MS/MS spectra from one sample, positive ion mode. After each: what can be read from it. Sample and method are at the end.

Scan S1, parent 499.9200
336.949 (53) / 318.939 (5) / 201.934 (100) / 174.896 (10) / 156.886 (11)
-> Likely inorganic or metal-containing ion. Estimated probability 0.65. RT 16 s.

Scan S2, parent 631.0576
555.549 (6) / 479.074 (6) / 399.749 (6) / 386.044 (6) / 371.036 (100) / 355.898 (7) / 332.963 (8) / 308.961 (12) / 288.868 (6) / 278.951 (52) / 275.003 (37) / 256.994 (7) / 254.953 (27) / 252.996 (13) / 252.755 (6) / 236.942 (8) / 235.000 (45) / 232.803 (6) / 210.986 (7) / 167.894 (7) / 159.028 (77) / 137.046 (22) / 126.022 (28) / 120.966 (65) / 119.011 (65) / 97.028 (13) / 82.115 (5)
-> Low-mass fragments fit 137.046 C5H5N4O+, 97.028 C5H5O2+. No formula scored well. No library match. RT 19 s.

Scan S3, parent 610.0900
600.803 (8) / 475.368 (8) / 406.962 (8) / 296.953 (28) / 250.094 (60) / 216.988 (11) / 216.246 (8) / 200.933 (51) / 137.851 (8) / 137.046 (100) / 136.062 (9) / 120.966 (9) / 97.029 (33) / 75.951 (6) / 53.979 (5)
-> Tentative composition C17H27N5NaO14P2+. This ion alone may not settle the call. Estimated probability 0.60. RT 21 s.
Annotated peaks: 216.988 C5H7NaO6P+ | 137.046 C5H5N4O+ | 97.029 C5H5O2+

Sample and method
Source: Mus musculus
Mass spectrometer: Q Exactive
Method: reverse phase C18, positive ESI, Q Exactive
Extract: methanol-water (1:1)
Title: ABX 3D Mouse Plates 1-16
Tags: 3DMouse
Repository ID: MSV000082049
